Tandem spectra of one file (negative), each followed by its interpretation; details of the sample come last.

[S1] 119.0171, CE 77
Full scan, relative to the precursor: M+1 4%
57.921[32]
59.967[87]
60.975[118] CHOS- loss of C3H6O
76.970[583] CHO2S- loss of C3H6
101.007[85] C4H5OS- loss of H2O
101.924[45]
119.017[999] C4H7O2S- (precursor)
Result: Ion formula probably C4H7O2S-. (p = 0.51). Retention 18.7 min.

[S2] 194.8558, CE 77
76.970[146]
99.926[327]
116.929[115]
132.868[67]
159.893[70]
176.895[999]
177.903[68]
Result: Likely inorganic or metal-containing ion. (p = 0.80) The spectrum may be mixed. Retention 18.7 min.

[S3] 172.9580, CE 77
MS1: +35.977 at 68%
76.970[257] CHO2S- loss of CH4O3S
114.944[37]
136.938[34]
154.947[999] C2H3O4S2- loss of H2O
172.959[57] C2H5O5S2- (precursor)
Result: Ion formula probably C2H5O5S2-. A better scan would help confirm this. (p = 0.87). Retention 18.6 min.

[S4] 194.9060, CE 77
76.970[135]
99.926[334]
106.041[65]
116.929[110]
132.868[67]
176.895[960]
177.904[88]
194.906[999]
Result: Likely inorganic or metal-containing ion. (p = 0.80). Retention 18.7 min.

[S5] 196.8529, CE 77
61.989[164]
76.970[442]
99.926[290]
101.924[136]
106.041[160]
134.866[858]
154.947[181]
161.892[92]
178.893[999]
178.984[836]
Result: Likely inorganic or metal-containing ion. (p = 0.80) The spectrum may be mixed. Retention 18.7 min.

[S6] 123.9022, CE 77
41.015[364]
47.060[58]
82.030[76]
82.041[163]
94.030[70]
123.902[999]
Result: No confident match or formula. Retention 18.7 min.

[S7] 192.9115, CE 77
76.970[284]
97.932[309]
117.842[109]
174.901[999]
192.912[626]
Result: Likely inorganic or metal-containing ion. A better scan would help confirm this. (p = 0.78). Retention 18.7 min.

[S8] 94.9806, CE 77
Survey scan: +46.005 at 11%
49.051[36]
59.968[40]
68.015[41]
76.970[999] CHO2S- loss of H2O
94.981[349] CH3O3S- (precursor)
Result: The ion is CH3O3S-. A better scan would help confirm this. (p = 0.93). Retention 18.7 min.
Possible structures for CH4O3S [M-H]- (probability): Methanesulfonic acid, CS(=O)(=O)O 26%; C=S(=O)(O)O 3%; something else 71%

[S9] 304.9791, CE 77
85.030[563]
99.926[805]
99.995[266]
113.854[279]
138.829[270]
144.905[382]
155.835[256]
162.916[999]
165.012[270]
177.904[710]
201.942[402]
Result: Likely inorganic or metal-containing ion. (p = 0.80). Retention 18.7 min.

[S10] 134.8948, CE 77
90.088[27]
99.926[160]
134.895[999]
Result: Likely inorganic or metal-containing ion. A better scan would help confirm this. (p = 0.78) The spectrum may be mixed. Retention 18.7 min.

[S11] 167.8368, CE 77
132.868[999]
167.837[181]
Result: Likely inorganic or metal-containing ion. (p = 0.65). Retention 18.7 min.

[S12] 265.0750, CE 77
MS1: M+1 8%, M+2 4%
59.014[999] C2H3O2-
77.887[80]
79.957[88]
96.960[381] HO4S- loss of C10H16O2
181.988[102]
Result: Ion C10H17O6S-, likely [M-H]- of C10H18O6S; structure open. A better scan would help confirm this. (p = 0.76). Retention 18.7 min.

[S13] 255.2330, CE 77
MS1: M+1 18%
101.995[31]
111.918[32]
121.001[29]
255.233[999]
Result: The ion is C16H31O2-. Retention 18.7 min.

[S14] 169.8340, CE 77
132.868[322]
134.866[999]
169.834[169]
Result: Likely inorganic or metal-containing ion. A better scan would help confirm this. (p = 0.78). Retention 18.7 min.

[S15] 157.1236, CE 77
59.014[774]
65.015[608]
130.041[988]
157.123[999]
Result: Ion C9H17O2-, likely [M-H]- of C9H18O2; structure open. The spectrum may be mixed. Retention 18.7 min.

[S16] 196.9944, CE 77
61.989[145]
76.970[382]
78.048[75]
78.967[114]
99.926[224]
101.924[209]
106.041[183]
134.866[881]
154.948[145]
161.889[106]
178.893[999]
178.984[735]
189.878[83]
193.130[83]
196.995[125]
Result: Likely inorganic or metal-containing ion. (p = 0.80) The spectrum may be mixed. Retention 18.7 min.

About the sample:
Organism: Escherichia coli
Instrument: Thermo Orbitrap Exploris 240
Preparation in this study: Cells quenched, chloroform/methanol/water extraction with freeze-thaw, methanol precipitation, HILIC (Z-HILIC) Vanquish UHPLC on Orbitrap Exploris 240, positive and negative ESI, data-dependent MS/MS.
Strain: clinical isolate
Treatment: untreated growth control
Material: bacterial cell pellet
Time: 4 h
Data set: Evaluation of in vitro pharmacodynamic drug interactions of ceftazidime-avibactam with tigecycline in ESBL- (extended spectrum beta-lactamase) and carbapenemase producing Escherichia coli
